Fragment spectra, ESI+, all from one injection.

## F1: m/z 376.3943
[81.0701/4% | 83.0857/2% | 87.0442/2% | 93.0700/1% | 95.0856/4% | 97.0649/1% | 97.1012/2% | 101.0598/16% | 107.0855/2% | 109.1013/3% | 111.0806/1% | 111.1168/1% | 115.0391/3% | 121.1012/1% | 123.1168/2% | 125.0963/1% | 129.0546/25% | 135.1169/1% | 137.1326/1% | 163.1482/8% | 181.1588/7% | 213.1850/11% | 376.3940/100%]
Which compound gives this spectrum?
Low-mass fragments fit 163.1482 C12H19+, 129.0546 C6H9O3+, 123.1168 C9H15+, 121.1012 C9H13+, 115.0391 C5H7O3+, 109.1013 C8H13+, 107.0855 C8H11+, 101.0598 C5H9O2+, 97.1012 C7H13+, 95.0856 C7H11+, 87.0442 C4H7O2+, 83.0857 C6H11+, 81.0701 C6H9+. It comes off at 10.7 min.

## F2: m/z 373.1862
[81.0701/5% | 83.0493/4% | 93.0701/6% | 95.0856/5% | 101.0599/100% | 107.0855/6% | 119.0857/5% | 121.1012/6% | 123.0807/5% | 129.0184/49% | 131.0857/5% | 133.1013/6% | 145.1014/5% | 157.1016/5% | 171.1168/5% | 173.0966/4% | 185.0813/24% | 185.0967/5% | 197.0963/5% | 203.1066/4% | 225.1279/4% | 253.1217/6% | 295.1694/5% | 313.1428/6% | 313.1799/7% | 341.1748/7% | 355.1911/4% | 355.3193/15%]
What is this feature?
Tentative formulas, best first: C18H29O8+ 0.63. If C18H29O8+: main product ions: 253.1217 C17H17O2+, 225.1279 C16H17O+, 203.1066 C13H15O2+, 197.0963 C14H13O+, 185.0967 C13H13O+, 185.0813 C9H13O4+, 173.0966 C12H13O+, 171.1168 C13H15+, 157.1016 C12H13+, 145.1014 C11H13+, 133.1013 C10H13+, 131.0857 C10H11+, 129.0184 C5H5O4+, 123.0807 C8H11O+, 121.1012 C9H13+, 119.0857 C9H11+, 107.0855 C8H11+, 101.0599 C5H9O2+, 95.0856 C7H11+, 93.0701 C7H9+, 83.0493 C5H7O+, 81.0701 C6H9+. It comes off at 9.8 min.

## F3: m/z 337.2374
[85.0649/3% | 85.1014/5% C6H13+ | 86.1046/2% | 89.0598/32% | 90.0631/9% | 133.0860/7% | 134.0895/3% | 151.0966/14% C6H15O4+ | 152.1000/7% | 221.1539/100% C14H21O2+ | 305.2114/2% | 320.2878/6% | 337.2423/3%]
Annotation?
C20H33O4+; most likely C20H32O4 as [M+H]+. No structure assigned. It comes off at 10.9 min.

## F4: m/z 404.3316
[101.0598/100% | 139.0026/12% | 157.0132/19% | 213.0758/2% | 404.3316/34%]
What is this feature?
Low-mass fragments fit 157.0132 C6H5O5+, 101.0598 C5H9O2+. It comes off at 10.5 min.

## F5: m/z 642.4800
[81.0701/5% C6H9+ | 89.0599/28% C4H9O2+ | 93.0700/7% C7H9+ | 95.0856/7% C7H11+ | 105.0701/5% C8H9+ | 107.0862/6% C8H11+ | 109.1014/4% | 117.0547/39% C5H9O3+ | 121.1013/6% C9H13+ | 125.0964/4% C8H13O+ | 131.0864/5% C10H11+ | 133.0859/9% C6H13O3+ | 135.0799/4% | 149.0961/4% C10H13O+ | 159.1182/4% | 175.1120/4% C12H15O+ | 197.1333/4% | 237.0797/17% | 255.2321/100% C16H31O2+ | 299.0615/7% | 371.0638/4% | 447.3518/5% | 584.2087/4%]
Annotation?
Ion formula probably C32H68NO11+. The call may need more than this one scan. It comes off at 11.0 min.

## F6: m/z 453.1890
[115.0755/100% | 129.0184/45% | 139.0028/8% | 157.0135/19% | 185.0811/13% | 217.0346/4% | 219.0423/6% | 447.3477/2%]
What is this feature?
Low-mass fragments fit 157.0135 C6H5O5+, 129.0184 C5H5O4+, 115.0755 C6H11O2+. Tentative formulas, best first: C19H34O10P+ 0.46; C24H30NaO7+ 0.39. It comes off at 9.9 min.

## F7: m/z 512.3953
[83.0857/3% | 85.1013/17% C6H13+ | 87.0442/4% C4H7O2+ | 89.0598/100% | 95.0856/3% | 97.1013/6% C7H13+ | 99.1168/2% | 111.1170/3% | 117.0911/5% C6H13O2+ | 125.0961/3% | 133.0860/49% | 140.1071/6% C8H14NO+ | 141.1275/3% | 142.1591/5% C9H20N+ | 170.1177/22% C9H16NO2+ | 172.1333/17% C9H18NO2+ | 177.1124/14% | 183.1382/4% C11H19O2+ | 202.1439/7% C10H20NO3+ | 257.2475/6% C16H33O2+ | 279.2316/4% | 301.2737/3% | 311.2581/3% | 327.2015/6% | 356.2438/3% | 447.3469/3% | 495.3892/9% | 512.3959/3% C29H54NO6+ (precursor)]
Annotation?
Ion formula probably C29H54NO6+. It comes off at 10.8 min.

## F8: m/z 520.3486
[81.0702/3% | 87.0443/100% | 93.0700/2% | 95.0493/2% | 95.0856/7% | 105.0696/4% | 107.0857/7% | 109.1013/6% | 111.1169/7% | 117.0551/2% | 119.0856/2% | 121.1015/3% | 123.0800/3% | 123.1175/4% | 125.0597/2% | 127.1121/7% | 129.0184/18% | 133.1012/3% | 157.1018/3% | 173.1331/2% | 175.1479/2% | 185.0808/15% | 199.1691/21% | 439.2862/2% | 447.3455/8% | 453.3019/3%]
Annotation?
Tentative formulas, best first: C26H50NO9+ 0.79. If C26H50NO9+: peaks explained: 199.1691 C12H23O2+, 185.0808 C9H13O4+, 129.0184 C5H5O4+, 127.1121 C8H15O+, 123.1175 C9H15+, 111.1169 C8H15+, 109.1013 C8H13+, 107.0857 C8H11+, 95.0856 C7H11+, 87.0443 C4H7O2+. It comes off at 11.1 min.

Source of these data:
Study organism: Coral reef
This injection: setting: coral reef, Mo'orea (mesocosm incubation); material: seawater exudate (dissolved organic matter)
Project: IIN - Coral Reef Metabolites Moorea
